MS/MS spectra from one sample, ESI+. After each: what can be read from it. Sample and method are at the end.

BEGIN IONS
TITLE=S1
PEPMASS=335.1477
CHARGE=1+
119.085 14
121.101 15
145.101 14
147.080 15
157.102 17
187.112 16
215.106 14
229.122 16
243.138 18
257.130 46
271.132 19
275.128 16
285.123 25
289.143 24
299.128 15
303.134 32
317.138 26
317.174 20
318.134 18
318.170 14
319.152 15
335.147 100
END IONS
Precursor loses H2O to 317.138, 2 H2O to 299.128, CH2O2 to 289.143, CH2O2 + H2O to 271.132. Low-mass fragments fit 157.102 C12H13+, 145.101 C11H13+, 121.101 C9H13+, 119.085 C9H11+. RT 5.6 min.

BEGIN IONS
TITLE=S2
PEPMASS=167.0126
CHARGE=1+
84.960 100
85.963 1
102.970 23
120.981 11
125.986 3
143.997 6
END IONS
Reads as inorganic or metal-containing ion. RT 5.7 min.

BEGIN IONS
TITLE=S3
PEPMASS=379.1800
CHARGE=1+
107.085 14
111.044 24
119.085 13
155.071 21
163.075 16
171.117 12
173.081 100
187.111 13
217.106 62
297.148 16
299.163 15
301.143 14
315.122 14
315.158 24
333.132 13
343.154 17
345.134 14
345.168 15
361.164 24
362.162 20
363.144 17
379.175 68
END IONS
Low-mass fragments fit 171.117 C13H15+, 155.071 C8H11O3+, 119.085 C9H11+, 111.044 C6H7O2+, 107.085 C8H11+. RT 5.7 min.

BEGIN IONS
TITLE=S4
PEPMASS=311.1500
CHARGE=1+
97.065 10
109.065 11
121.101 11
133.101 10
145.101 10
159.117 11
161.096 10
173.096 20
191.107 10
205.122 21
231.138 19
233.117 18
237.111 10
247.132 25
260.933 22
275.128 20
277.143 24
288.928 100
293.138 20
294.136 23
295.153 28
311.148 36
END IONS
Low-mass fragments fit 159.117 C12H15+, 145.101 C11H13+, 133.101 C10H13+, 121.101 C9H13+, 109.065 C7H9O+, 97.065 C6H9O+. RT 5.7 min.

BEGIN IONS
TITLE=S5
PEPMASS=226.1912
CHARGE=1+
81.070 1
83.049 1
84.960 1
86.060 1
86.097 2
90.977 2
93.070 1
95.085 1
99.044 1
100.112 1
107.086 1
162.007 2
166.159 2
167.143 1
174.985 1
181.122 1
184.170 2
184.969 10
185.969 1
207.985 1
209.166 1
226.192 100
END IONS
Ion formula probably C12H24N3O+. This ion alone may not settle the call. RT 5.7 min.

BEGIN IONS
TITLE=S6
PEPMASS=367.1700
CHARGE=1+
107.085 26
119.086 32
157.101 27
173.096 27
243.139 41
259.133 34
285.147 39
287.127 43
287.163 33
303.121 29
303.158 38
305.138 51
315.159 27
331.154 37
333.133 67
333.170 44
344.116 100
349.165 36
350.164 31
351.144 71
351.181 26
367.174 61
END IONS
Low-mass fragments fit 157.101 C12H13+, 119.086 C9H11+, 107.085 C8H11+. RT 5.7 min.

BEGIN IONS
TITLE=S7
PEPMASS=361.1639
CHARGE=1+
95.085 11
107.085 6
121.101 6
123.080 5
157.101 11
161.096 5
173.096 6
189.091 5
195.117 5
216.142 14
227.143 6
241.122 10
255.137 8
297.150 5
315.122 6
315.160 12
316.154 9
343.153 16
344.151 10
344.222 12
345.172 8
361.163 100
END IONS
Precursor loses H2O to 343.153, CH2O2 to 315.160, C2H6O to 315.122. Low-mass fragments fit 157.101 C12H13+, 123.080 C8H11O+, 121.101 C9H13+, 107.085 C8H11+, 95.085 C7H11+. RT 5.8 min.

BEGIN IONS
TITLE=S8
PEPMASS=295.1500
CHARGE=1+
81.070 21 C6H9+
93.070 10 C7H9+
105.070 17 C8H9+
107.085 22 C8H11+
119.085 11
123.080 21 C8H11O+
135.081 16
159.081 20
159.117 10
161.096 21
189.127 9
203.106 18 C11H13N3O+•
219.101 10 C11H13N3O2+•
231.139 23
244.947 10
249.148 10
250.144 19
261.148 26
272.944 26
277.143 32
278.141 11
295.153 100 C12H19N6O3+ precursor
END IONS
Ion formula probably C12H19N6O3+. This spectrum alone may not be enough to confirm it. RT 5.8 min.
Ranked candidates for C12H18N6O3 [M+H]+: 0.52 Puromycin aminonucleoside, CN(C)c1ncnc2c1ncn2C1OC(CO)C(N)C1O; 0.03 CN(C)c1ncnc2c1ncn2C1OC(CO)C(O)C1N; 0.45 none of these

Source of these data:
Source given for the study: environmental samples
Mass spectrometer: Q Exactive
Preparation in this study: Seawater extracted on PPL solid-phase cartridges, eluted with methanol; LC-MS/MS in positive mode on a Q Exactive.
Sample metadata: material: seawater dissolved organic matter; extract: PPL solid-phase extraction; method: positive mode
Data set: Marine DOM Hawaii K-Bay Survey
Tags: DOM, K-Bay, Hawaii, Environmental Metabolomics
